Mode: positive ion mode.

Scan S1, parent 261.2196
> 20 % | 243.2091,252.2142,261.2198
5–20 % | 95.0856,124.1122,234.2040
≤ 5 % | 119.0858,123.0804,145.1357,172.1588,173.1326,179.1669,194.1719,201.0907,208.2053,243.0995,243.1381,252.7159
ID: Precursor loses H2O to 243.2091. Fragments with one fitting formula: 95.0856 C7H11+. RT = 374 s

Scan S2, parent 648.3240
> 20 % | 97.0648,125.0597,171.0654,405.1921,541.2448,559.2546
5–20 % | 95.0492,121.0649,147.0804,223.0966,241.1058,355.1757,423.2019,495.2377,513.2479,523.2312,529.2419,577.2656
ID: Fragments with one fitting formula: 171.0654 C8H11O4+, 125.0597 C7H9O2+, 121.0649 C8H9O+, 97.0648 C6H9O+, 95.0492 C6H7O+. RT = 290 s

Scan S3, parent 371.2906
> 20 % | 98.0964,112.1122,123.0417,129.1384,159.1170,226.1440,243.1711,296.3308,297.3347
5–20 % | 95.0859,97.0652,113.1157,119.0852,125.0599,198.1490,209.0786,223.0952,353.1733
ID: The ion is C20H39N2O4+. A better scan would help confirm this. Confidence 0.93. RT = 522 s

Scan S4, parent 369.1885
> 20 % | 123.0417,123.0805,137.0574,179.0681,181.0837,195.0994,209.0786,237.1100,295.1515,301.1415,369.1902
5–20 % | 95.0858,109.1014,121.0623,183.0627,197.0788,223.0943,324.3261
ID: Ion C17H30NaO7+, likely [M+Na]+ of C17H30O7; structure open. Confidence 0.82. RT = 634 s

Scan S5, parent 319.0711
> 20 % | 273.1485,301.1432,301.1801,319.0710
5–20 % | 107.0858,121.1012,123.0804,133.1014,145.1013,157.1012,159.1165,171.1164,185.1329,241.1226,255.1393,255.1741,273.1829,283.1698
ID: Fragments with one fitting formula: 171.1164 C13H15+, 159.1165 C12H15+, 157.1012 C12H13+, 107.0858 C8H11+. RT = 475 s

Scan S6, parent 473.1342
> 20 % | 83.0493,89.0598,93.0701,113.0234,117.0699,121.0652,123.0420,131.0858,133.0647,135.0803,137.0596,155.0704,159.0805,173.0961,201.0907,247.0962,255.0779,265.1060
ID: Fragments with one fitting formula: 135.0803 C9H11O+, 113.0234 C5H5O3+, 93.0701 C7H9+, 89.0598 C4H9O2+, 83.0493 C5H7O+. Possible markers: 89.0598 (polyethylene glycol unit). RT = 373 s

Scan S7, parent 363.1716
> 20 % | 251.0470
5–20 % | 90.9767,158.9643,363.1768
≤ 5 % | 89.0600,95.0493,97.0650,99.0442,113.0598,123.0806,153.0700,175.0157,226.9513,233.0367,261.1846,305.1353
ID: Likely 2-Ethylhexyl diphenyl phosphate, CCCCC(CC)COP(=O)(Oc1ccccc1)Oc1ccccc1 (C20H27O4P, [M+H]+). Likely class: Organic phosphoric acids and derivatives. Confidence 0.85. RT = 657 s.
Chance of each structure for C20H27O4P [M+H]+: 2-Ethylhexyl diphenyl phosphate, CCCCC(CC)COP(=O)(Oc1ccccc1)Oc1ccccc1 0.85; octyl diphenyl phosphate, CCCCCCCCOP(=O)(Oc1ccccc1)Oc1ccccc1 0.04; none of these 0.11

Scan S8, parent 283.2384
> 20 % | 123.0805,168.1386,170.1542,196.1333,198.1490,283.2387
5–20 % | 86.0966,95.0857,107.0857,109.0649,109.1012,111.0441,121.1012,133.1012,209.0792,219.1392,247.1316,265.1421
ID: Ion formula probably C16H31N2O2+. Confidence 0.51. RT = 456 s

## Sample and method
Source given for the study: environmental samples
MS platform: Q Exactive
Sample: setting: dark incubation experiment; material: seawater dissolved organic matter extract; extract: PPL solid-phase extraction, methanol eluate
Data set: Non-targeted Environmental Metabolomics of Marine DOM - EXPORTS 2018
